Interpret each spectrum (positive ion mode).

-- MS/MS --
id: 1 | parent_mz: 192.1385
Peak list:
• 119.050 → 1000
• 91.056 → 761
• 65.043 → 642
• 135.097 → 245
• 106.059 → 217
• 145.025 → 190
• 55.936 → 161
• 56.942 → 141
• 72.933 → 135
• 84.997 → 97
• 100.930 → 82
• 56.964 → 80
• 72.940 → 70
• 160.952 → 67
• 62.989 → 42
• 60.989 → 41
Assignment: The ion is C12H18NO+. Much of the strong signal is not assigned to this ion. It comes off at 1206 s.

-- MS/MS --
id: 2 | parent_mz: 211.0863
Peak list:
• 193.076 → 1000 = C13H9N2+ (H2O lost)
• 211.088 → 819 = precursor
• 169.077 → 733 = C11H9N2+ (C2H2O lost)
• 192.076 → 409
• 140.050 → 369 = C10H6N+ (C3H5NO lost)
• 168.071 → 270
• 169.901 → 226
• 115.057 → 205
• 167.064 → 202
• 151.899 → 139
• 77.040 → 137 = C6H5+
• 141.055 → 124
• 70.067 → 102
• 91.058 → 99
• 164.055 → 67
• 89.036 → 65
• 141.062 → 62
• 137.098 → 61
• 67.054 → 57 = C5H7+
• 116.049 → 56 = C8H6N+ (C5H5NO lost)
• 86.104 → 48
• 138.132 → 41
Assignment: Tentatively 1-acetyl beta carboline, CC(=O)c1nccc2c1[nH]c1ccccc12 or a related isomer (C13H10N2O, [M+H]+). Estimated probability 0.67. It comes off at 1208 s.
Structure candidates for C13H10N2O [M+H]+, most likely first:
- 0.43 1-acetyl beta carboline, CC(=O)c1nccc2c1[nH]c1ccccc12
- 0.57 none of these

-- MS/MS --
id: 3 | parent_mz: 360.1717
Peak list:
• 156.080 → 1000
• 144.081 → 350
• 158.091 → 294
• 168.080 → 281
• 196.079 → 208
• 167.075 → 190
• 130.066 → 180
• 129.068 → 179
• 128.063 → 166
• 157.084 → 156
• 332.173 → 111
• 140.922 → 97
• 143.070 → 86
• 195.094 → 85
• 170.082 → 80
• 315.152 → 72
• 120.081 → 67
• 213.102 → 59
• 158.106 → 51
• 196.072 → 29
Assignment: Fragments with one fitting formula: 144.081 C10H10N+, 130.066 C9H8N+, 120.081 C8H10N+. Often a marker: 130.066 (indole methylene); isomers are possible. No formula scored well. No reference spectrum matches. It comes off at 1209 s.

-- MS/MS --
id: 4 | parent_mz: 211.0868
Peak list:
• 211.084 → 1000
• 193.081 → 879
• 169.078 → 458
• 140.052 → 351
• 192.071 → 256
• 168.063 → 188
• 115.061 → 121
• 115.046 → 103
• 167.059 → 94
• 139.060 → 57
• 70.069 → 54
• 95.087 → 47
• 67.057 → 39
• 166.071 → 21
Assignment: Precursor loses C2H2O to 169.078. Fragments with one fitting formula: 95.087 C7H11+. No formula scored well. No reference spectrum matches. It comes off at 1212 s.

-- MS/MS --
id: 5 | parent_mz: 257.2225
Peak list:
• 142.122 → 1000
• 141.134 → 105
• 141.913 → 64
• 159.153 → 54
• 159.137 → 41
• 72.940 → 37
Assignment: Tentative formulas, best first: C14H29N2O2+, score 0.42. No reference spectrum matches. It comes off at 1218 s.

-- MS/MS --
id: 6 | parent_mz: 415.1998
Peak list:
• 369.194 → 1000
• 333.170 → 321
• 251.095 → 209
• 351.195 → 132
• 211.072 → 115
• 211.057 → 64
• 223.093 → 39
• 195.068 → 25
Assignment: Precursor loses CH2O2 to 369.194. Tentative formulas, best first: C19H32N2O6P+, score 0.25. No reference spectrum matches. It comes off at 1228 s.

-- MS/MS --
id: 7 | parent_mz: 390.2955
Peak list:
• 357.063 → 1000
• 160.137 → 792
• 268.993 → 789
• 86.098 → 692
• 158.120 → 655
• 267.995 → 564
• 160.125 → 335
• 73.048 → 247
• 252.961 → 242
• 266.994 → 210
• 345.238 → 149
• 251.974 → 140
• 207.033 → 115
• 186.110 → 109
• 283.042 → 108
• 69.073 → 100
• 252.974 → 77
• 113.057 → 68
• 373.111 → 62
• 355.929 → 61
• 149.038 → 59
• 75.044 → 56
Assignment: Precursor loses C2H7N to 345.238. Fragments with one fitting formula: 86.098 C5H12N+, 75.044 C3H7O2+. Often a marker: 86.098 (leucine or isoleucine immonium); isomers are possible. No formula scored well. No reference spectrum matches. It comes off at 1239 s.

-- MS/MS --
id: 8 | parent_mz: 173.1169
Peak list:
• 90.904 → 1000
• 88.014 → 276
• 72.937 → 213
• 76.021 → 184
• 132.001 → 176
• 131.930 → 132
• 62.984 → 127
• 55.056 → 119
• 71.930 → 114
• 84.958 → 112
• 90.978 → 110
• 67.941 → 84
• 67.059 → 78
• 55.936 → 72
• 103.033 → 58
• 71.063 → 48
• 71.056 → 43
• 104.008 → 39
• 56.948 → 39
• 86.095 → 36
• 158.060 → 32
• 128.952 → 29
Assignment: Best ion formula, uncertain: C9H17O3+. Another ion of the same compound would help confirm this. Much of the strong signal is not assigned to this ion. It comes off at 1244 s.

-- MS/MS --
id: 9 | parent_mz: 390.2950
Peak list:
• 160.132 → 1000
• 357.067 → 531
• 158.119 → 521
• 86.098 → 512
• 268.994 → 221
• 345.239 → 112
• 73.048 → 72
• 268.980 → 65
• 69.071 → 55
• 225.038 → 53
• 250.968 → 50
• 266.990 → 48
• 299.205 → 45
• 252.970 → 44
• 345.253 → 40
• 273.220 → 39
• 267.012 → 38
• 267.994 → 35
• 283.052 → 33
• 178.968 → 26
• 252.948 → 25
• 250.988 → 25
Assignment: Likely formula C19H36N2O5 ([M+NH4]+, ion C19H40N3O5+). It comes off at 1245 s.

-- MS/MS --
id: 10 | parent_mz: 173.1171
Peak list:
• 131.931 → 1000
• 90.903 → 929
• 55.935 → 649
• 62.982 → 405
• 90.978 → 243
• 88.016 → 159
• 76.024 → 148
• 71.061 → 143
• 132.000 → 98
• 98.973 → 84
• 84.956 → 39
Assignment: Best ion formula, uncertain: C9H17O3+. Another ion of the same compound would help confirm this. Much of the strong signal is not assigned to this ion. It comes off at 1245 s.

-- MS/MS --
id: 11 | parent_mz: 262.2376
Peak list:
• 214.216 → 1000 = C13H28NO+ (CH4O2 lost)
• 262.238 → 989 = precursor
• 88.075 → 252 = C4H10NO+
• 56.052 → 70
• 57.073 → 62
• 84.963 → 62
• 58.069 → 45
• 244.226 → 41 = C14H30NO2+ (H2O lost)
• 55.940 → 39
• 72.938 → 38
• 86.061 → 31
• 77.043 → 26
• 74.060 → 26
• 247.133 → 23
• 84.955 → 21
Assignment: Likely formula C14H31NO3 ([M+H]+, ion C14H32NO3+). A better scan would help confirm this. Estimated probability 0.75. It comes off at 1249 s.
Structure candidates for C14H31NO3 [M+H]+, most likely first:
- 0.28 N,N-bis(2-hydroxyethyl)decan-1-amine oxide, CCCCCCCCCC[N+]([O-])(CCO)CCO
- 0.72 none of these

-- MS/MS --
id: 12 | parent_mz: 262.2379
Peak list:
• 214.215 → 1000 = C13H28NO+ (CH4O2 lost)
• 262.236 → 993 = precursor
• 88.077 → 215
• 200.193 → 109
• 84.958 → 96
• 72.939 → 51
• 244.227 → 45 = C14H30NO2+ (H2O lost)
• 126.950 → 43
• 140.965 → 34
• 128.968 → 33
• 81.071 → 26
Assignment: Tentatively N,N-bis(2-hydroxyethyl)decan-1-amine oxide, CCCCCCCCCC[N+]([O-])(CCO)CCO or a related isomer (C14H31NO3, [M+H]+). A better scan would help confirm this. Estimated probability 0.59. It comes off at 1251 s.
Structure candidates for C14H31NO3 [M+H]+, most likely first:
- 0.59 N,N-bis(2-hydroxyethyl)decan-1-amine oxide, CCCCCCCCCC[N+]([O-])(CCO)CCO
- 0.41 none of these

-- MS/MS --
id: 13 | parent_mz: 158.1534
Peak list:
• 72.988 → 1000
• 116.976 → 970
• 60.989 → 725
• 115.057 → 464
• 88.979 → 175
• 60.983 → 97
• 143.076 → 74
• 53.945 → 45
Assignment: Best ion formula, uncertain: C9H20NO+. A better scan would help confirm this. Much of the strong signal is not assigned to this ion. It comes off at 1263 s.

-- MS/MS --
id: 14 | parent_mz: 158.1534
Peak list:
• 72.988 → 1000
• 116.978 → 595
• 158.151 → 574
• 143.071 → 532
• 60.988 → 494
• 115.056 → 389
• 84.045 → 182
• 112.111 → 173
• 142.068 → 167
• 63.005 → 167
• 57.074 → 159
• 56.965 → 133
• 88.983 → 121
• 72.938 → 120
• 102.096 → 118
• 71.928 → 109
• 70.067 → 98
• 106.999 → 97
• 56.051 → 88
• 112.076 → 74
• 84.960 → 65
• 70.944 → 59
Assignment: Precursor loses C2H6O to 112.111. Fragments with one fitting formula: 56.051 C3H6N+. No formula scored well. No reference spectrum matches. It comes off at 1266 s.

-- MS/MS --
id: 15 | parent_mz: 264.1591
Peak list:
• 120.081 → 1000 = C8H10N+
• 166.089 → 264
• 103.055 → 192 = C8H7+
• 207.026 → 181
• 191.003 → 152
• 143.858 → 76
• 84.957 → 73
• 222.864 → 70
• 159.849 → 60
• 128.874 → 54
• 91.054 → 45 = C7H7+
• 86.098 → 44
• 93.067 → 30
• 71.086 → 27
• 164.986 → 20
Assignment: Tentatively Phe-C6:0, CCCCCC(=O)NC(Cc1ccccc1)C(=O)O or a related isomer (C15H21NO3, [M+H]+). A better scan would help confirm this. Estimated probability 0.70. It comes off at 1269 s.
Structure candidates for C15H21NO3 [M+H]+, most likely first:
- 0.37 Phe-C6:0, CCCCCC(=O)NC(Cc1ccccc1)C(=O)O
- 0.22 2-(4-methylpentanoylamino)-3-phenylpropanoic acid, CC(C)CCC(=O)NC(Cc1ccccc1)C(=O)O
- 0.41 none of these

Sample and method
Source given for the study: vinegar
MS platform: Agilent 5977B,  TripleTOF5600
Run details: material: commercial vinegar
Dataset: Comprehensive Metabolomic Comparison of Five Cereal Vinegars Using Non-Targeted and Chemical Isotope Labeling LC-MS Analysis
Tags: GC-MS, LC-MS
